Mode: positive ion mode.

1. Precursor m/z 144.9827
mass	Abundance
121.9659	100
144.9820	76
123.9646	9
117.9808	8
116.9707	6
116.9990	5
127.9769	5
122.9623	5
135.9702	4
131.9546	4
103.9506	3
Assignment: Reads as inorganic or metal-containing ion. (p = 0.80). tR 13.3 min.

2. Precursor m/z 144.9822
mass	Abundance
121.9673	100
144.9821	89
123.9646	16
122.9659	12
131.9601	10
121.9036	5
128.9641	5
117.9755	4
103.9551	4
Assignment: Reads as inorganic or metal-containing ion. (p = 0.80). tR 13.3 min.

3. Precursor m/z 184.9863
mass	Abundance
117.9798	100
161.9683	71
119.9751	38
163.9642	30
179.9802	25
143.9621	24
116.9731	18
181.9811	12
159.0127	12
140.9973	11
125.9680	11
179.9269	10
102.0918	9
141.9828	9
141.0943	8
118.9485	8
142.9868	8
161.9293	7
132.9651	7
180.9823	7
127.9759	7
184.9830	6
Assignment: Reads as inorganic or metal-containing ion. (p = 0.80). tR 13.5 min.

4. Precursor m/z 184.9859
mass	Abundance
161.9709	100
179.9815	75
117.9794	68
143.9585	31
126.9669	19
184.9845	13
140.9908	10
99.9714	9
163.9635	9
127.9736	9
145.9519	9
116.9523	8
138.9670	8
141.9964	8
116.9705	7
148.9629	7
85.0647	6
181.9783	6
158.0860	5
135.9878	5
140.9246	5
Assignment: Reads as inorganic or metal-containing ion. (p = 0.80). tR 13.5 min.

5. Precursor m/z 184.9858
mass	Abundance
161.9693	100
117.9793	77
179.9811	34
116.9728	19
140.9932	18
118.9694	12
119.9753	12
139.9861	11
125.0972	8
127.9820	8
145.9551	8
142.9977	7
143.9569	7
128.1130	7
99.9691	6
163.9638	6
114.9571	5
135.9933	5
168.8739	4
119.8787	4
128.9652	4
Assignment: Reads as inorganic or metal-containing ion. (p = 0.80). tR 13.5 min.

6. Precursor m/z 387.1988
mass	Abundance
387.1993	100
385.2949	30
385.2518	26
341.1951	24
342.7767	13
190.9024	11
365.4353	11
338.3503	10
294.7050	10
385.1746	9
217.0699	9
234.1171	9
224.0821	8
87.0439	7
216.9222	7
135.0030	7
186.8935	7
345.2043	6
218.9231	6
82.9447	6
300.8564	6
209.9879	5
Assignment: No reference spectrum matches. No confident formula. Neutral losses: CH2O2 to 341.1951. tR 13.6 min.

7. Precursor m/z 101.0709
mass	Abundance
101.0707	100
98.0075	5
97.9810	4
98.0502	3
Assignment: Tentative composition C4H9N2O+. tR 13.6 min.

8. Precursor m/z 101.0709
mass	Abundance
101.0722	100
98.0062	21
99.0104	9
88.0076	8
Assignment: Tentative composition C4H9N2O+. This scan alone may not settle the call. tR 13.6 min.

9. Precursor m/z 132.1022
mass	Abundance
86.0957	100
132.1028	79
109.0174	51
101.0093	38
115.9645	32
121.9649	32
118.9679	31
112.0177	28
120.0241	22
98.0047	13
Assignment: Likely formula C6H13NO2 ([M+H]+, ion C6H14NO2+). Some main peaks are unassigned, so the spectrum may be mixed. tR 13.7 min.

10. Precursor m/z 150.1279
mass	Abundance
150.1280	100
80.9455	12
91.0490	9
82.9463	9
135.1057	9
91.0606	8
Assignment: Tentative composition C10H16N+. tR 13.7 min.

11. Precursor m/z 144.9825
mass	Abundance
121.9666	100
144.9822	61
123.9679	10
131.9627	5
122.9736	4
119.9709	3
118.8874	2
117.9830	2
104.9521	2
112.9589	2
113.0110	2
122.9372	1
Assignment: Reads as inorganic or metal-containing ion. (p = 0.80). tR 13.8 min.

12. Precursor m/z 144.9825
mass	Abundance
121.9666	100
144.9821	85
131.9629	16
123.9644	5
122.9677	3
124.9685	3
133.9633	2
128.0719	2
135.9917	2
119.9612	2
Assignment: Reads as inorganic or metal-containing ion. (p = 0.80). tR 13.8 min.

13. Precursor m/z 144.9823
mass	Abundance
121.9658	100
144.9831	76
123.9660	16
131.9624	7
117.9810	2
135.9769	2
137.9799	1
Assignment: Reads as inorganic or metal-containing ion. (p = 0.80). tR 13.9 min.

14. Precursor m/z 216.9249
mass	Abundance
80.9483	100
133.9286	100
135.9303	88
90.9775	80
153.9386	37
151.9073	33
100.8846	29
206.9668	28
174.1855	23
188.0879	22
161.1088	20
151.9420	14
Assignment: Likely salt cluster ion: C2O2ClF3Na3+. This scan alone may not settle the call. (p = 0.94). tR 13.9 min.

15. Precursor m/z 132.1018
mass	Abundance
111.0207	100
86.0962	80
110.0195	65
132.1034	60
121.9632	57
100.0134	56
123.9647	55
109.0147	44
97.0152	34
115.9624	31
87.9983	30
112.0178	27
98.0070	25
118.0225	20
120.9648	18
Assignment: Likely formula C6H13NO2 ([M+H]+, ion C6H14NO2+). Some main peaks are unassigned, so the spectrum may be mixed. tR 14.0 min.

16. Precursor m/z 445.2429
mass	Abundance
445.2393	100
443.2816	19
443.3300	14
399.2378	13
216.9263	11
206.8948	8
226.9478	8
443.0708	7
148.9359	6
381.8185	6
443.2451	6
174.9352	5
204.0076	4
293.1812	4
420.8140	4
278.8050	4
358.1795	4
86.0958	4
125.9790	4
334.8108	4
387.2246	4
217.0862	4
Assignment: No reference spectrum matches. No confident formula. Neutral losses: CH2O2 to 399.2378. tR 14.0 min.

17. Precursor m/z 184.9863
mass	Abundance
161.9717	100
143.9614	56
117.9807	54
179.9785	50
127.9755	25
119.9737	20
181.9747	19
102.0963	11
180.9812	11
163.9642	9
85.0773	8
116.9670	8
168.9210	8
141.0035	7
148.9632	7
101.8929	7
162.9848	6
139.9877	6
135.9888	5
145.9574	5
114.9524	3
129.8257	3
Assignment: Reads as inorganic or metal-containing ion. (p = 0.80). tR 14.0 min.

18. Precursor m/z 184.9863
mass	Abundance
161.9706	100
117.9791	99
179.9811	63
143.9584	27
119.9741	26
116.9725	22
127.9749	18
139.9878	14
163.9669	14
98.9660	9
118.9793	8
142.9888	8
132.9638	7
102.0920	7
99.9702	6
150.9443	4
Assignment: Reads as inorganic or metal-containing ion. (p = 0.80). tR 14.0 min.

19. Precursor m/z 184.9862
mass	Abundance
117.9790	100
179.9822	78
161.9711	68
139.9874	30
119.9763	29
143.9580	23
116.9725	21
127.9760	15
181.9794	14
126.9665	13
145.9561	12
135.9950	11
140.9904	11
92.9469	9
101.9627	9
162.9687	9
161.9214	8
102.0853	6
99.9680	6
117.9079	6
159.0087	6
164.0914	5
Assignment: Reads as inorganic or metal-containing ion. (p = 0.80). tR 14.0 min.

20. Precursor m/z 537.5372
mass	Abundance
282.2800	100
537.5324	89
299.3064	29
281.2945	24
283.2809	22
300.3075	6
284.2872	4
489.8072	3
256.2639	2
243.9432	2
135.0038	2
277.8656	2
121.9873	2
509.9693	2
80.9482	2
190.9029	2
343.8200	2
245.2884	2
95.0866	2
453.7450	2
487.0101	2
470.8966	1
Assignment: [M+H]+ of C34H68N2O2; a weak lead is N-[2-(hexadecanoylamino)ethyl]hexadecanamide, CCCCCCCCCCCCCCCC(=O)NCCNC(=O)CCCCCCCCCCCCCCC or something close to it. Class: Fatty Acyls. This scan alone may not settle the call. (p = 0.65). tR 14.2 min.
Structure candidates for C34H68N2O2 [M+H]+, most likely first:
- 0.65 N-[2-(hexadecanoylamino)ethyl]hexadecanamide, CCCCCCCCCCCCCCCC(=O)NCCNC(=O)CCCCCCCCCCCCCCC
- 0.35 not listed
Assigned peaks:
- m/z 281.2945 C18H37N2+
- m/z 282.2800 C18H36NO+
- m/z 299.3064 C18H39N2O+
- m/z 537.5324 C34H69N2O2+ precursor

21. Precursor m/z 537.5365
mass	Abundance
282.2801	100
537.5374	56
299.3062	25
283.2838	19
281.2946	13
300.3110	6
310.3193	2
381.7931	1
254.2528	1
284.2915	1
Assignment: [M+H]+ of C34H68N2O2; a weak lead is N-[2-(hexadecanoylamino)ethyl]hexadecanamide, CCCCCCCCCCCCCCCC(=O)NCCNC(=O)CCCCCCCCCCCCCCC or something close to it. Class: Fatty Acyls. (p = 0.51). tR 14.2 min.
Structure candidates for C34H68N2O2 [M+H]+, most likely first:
- 0.40 N-[2-(hexadecanoylamino)ethyl]hexadecanamide, CCCCCCCCCCCCCCCC(=O)NCCNC(=O)CCCCCCCCCCCCCCC
- 0.60 not listed
Assigned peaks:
- m/z 281.2946 C18H37N2+
- m/z 282.2801 C18H36NO+
- m/z 299.3062 C18H39N2O+
- m/z 537.5374 C34H69N2O2+ precursor

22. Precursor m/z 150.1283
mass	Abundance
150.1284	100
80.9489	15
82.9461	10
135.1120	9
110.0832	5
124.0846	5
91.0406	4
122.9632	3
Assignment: Tentative composition C10H16N+. This scan alone may not settle the call. tR 14.2 min.

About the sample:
Species: Mus musculus
Mass spectrometer: maXis
Preparation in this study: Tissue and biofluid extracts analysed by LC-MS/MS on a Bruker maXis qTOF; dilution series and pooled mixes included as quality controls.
Material: small intestine
Study: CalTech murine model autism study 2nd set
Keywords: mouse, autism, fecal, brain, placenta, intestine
